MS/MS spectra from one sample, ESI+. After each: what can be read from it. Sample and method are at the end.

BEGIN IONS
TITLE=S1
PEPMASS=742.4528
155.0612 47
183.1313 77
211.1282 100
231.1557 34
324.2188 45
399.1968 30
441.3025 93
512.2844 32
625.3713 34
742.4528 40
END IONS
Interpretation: Best ion formula, uncertain: C38H60N7O8+. The call may need more than this one scan. Confidence 0.51. Eluted at 3.5 min.
Possible structures for C38H59N7O8 [M+H]+ (probability): CCC(C)C(NC(=O)C(NC(=O)C1CCCN1C(=O)C(Cc1ccccc1)NC(=O)C1CCCN1C(=O)CN)C(C)CC)C(=O)NC(C(=O)O)C(C)C: 0.11; CCC(C)C(NC(=O)C1CCCN1C(=O)C(Cc1ccccc1)NC(=O)C1CCCN1C(=O)CN)C(=O)NC(CC(C)C)C(=O)NC(C(=O)O)C(C)C: 0.06; other: 0.83
Peak formulas, by exact mass: 155.0612 C10H7N2+; 211.1282 C7H19N2O5+; 231.1557 C8H19N6O2+; 324.2188 C19H26N5+; 399.1968 C27H27O3+; 742.4528 C38H60N7O8+ (precursor)

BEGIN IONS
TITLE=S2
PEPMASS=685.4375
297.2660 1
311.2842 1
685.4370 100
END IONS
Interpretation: Best ion formula, uncertain: C37H67O7P2+. This scan alone may not settle the call. Eluted at 7.1 min.

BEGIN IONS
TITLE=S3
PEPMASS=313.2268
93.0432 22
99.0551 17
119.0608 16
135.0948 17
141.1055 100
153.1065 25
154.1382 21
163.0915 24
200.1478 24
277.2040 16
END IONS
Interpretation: Precursor loses 2 H2O to 277.2040. By mass alone: 119.0608 C7H7N2+, 99.0551 C4H7N2O+. Eluted at 4.1 min.

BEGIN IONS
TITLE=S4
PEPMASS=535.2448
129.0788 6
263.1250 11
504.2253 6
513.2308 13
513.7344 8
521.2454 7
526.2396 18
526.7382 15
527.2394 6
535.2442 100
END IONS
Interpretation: Not annotated. Eluted at 4.1 min.

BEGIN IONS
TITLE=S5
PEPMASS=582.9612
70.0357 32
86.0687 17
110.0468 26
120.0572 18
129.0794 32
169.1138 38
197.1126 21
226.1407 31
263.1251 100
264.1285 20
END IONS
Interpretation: Not annotated. Eluted at 4.0 min.

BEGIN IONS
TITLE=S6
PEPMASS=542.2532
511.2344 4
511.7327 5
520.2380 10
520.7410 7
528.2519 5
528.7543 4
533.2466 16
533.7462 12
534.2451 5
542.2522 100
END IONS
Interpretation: Unassigned. Eluted at 4.2 min.

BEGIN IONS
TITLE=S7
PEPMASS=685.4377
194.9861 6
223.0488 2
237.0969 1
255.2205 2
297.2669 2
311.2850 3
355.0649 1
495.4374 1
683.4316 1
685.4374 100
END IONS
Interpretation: The ion is C42H63NaO4P+. This ion alone may not settle the call. Eluted at 6.9 min.

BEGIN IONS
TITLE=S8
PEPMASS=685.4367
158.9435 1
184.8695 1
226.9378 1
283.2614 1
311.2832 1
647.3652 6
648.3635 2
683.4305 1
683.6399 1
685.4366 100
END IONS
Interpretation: Best ion formula, uncertain: C42H63NaO4P+. This ion alone may not settle the call. Eluted at 7.7 min.

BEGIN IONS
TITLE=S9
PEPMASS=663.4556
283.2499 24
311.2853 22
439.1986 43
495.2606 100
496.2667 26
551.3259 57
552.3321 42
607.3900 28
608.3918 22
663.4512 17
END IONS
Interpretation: The ion is C42H64O4P+. This scan alone may not settle the call. Some main peaks are unassigned, so the spectrum may be mixed. Eluted at 7.0 min.

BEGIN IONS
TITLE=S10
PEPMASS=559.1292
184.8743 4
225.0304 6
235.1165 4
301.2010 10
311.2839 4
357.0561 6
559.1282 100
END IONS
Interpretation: Best ion formula, uncertain: C26H25ClN6NaO3S+. This scan alone may not settle the call. Eluted at 6.2 min.

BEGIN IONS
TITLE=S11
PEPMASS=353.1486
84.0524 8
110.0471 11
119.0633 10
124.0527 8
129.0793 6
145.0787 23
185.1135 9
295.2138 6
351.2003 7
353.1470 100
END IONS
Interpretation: Best ion formula, uncertain: C18H22N2NaO4+. This scan alone may not settle the call. Eluted at 4.2 min.

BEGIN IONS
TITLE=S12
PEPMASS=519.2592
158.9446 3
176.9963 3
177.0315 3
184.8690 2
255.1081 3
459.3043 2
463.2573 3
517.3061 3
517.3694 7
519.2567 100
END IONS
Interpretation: Best ion formula, uncertain: C27H34F3N4O3+. This scan alone may not settle the call. Eluted at 8.1 min.

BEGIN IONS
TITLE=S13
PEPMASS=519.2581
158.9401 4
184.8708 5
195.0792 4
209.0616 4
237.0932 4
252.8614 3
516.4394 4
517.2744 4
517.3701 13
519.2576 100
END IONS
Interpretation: Best ion formula, uncertain: C27H34F3N4O3+. Eluted at 7.5 min.

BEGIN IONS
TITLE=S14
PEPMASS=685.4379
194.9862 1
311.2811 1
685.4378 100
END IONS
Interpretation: Best ion formula, uncertain: C37H67O7P2+. This scan alone may not settle the call. Eluted at 7.1 min.

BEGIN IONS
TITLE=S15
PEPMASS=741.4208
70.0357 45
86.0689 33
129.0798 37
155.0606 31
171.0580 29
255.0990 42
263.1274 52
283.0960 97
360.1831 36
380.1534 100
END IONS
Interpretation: By mass alone: 155.0606 C10H7N2+. Eluted at 4.0 min.

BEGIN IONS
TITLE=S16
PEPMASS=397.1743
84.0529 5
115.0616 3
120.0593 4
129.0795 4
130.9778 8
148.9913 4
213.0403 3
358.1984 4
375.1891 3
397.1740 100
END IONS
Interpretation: Best ion formula, uncertain: C20H26N2NaO5+. This scan alone may not settle the call. Eluted at 4.6 min.

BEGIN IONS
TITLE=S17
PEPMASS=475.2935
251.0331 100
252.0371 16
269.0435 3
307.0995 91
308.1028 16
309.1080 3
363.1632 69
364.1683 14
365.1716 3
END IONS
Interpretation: Best ion formula, uncertain: C26H35N8O+. This ion alone may not settle the call. Some main peaks are unassigned, so the spectrum may be mixed. Eluted at 5.7 min.

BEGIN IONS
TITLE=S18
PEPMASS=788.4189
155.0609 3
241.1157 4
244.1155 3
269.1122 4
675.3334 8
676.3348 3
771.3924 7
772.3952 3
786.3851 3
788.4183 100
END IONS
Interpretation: Precursor loses NH3 to 771.3924. By mass alone: 155.0609 C10H7N2+. Eluted at 2.6 min.

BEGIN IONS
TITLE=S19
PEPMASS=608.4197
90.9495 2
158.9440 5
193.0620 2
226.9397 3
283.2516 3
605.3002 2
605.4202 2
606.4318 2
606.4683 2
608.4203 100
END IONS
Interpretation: Best ion formula, uncertain: C31H64NO6P2+. This scan alone may not settle the call. Eluted at 7.9 min.

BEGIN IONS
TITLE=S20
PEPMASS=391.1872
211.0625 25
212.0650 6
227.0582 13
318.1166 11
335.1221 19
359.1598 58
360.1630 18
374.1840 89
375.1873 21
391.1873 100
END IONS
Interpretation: Formula candidates: C20H27N2O6+ 0.09. Precursor loses CH4O to 359.1598. Eluted at 4.5 min.

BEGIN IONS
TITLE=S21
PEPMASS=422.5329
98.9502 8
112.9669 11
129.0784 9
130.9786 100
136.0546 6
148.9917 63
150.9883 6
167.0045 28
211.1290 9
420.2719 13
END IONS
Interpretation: Reads as inorganic or metal-containing ion. Confidence 0.80. Eluted at 4.8 min.

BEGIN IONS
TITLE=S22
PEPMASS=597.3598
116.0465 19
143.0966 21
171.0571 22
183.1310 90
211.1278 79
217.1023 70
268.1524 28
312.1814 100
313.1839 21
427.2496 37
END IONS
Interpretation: No annotation. Eluted at 2.7 min.

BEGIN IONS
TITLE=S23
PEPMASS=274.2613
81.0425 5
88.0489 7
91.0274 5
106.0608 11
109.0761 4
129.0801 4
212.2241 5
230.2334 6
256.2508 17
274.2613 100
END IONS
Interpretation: Precursor loses H2O to 256.2508. Eluted at 4.3 min.

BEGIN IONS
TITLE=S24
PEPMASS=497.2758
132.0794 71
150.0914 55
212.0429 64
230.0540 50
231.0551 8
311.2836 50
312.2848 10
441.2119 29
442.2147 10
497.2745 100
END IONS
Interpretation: Best ion formula, uncertain: C27H37N4O5+. This scan alone may not settle the call. Eluted at 5.7 min.

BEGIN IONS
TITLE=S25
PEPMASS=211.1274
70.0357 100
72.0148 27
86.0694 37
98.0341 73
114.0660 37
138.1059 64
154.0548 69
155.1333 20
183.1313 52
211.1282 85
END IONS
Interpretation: Precursor loses CO to 183.1313. By mass alone: 114.0660 C4H8N3O+. Eluted at 4.0 min.

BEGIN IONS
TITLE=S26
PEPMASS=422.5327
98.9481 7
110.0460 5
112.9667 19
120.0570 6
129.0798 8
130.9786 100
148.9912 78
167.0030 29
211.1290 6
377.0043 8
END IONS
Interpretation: Reads as inorganic or metal-containing ion. Confidence 0.80. Eluted at 4.4 min.

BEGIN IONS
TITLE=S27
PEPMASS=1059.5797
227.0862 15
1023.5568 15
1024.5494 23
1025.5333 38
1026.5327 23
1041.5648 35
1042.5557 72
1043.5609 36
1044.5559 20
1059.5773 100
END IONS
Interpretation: Precursor loses H2O to 1041.5648, 2 H2O to 1023.5568. Eluted at 4.4 min.

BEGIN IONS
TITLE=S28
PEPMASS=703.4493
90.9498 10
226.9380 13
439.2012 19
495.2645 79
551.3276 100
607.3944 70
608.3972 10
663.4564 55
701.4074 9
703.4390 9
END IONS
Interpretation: Best ion formula, uncertain: C42H65NaO5P+. Confidence 0.87. Eluted at 8.5 min.
Peak formulas, by exact mass: 439.2012 C24H33NaO4P+; 703.4390 C42H65NaO5P+ (precursor)

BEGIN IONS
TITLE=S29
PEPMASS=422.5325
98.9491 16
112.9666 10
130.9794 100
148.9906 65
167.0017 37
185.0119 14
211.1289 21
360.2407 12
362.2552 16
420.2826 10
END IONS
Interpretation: Reads as inorganic or metal-containing ion. Confidence 0.80. Eluted at 5.4 min.

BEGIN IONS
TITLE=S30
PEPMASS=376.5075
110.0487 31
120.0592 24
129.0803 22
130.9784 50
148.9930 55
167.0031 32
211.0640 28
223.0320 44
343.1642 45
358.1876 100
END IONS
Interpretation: Reads as inorganic or metal-containing ion. This scan alone may not settle the call. Confidence 0.78. Eluted at 4.6 min.

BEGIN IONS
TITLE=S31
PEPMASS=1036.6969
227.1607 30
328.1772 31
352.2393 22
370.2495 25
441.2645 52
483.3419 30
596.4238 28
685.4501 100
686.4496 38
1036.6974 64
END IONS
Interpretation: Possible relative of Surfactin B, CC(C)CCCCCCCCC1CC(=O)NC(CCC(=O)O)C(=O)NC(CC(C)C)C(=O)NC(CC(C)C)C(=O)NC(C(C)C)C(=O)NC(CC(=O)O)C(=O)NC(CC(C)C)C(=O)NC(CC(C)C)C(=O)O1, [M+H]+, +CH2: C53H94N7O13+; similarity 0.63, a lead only. Eluted at 6.4 min.

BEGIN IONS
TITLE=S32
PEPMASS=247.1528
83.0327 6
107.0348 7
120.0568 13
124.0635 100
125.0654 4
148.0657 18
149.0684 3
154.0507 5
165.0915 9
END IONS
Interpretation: Not annotated. Eluted at 6.7 min.

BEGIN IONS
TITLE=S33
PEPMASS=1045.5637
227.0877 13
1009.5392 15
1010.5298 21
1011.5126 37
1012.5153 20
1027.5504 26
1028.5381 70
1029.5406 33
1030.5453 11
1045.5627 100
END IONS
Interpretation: Precursor loses H2O to 1027.5504, 2 H2O to 1009.5392. Eluted at 4.2 min.

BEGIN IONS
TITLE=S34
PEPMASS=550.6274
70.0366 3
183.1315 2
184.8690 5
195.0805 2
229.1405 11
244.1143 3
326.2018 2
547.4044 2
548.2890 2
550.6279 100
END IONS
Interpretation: Reads as inorganic or metal-containing ion. This scan alone may not settle the call. Confidence 0.68. Eluted at 7.0 min.

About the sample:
Organism: Staphylococcus sp.
Mass spectrometer: impact HD
Preparation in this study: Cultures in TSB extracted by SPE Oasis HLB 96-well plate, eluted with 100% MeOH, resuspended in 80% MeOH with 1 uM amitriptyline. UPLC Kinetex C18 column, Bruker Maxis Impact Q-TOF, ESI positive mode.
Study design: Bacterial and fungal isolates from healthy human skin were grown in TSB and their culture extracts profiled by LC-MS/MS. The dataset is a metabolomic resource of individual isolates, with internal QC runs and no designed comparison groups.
Sample metadata: medium: TSB; extract: SPE HLB, 100% MeOH elution; setting: human skin isolate; material: culture extract of skin isolate
Title: Human Skin Microbiome Isolates
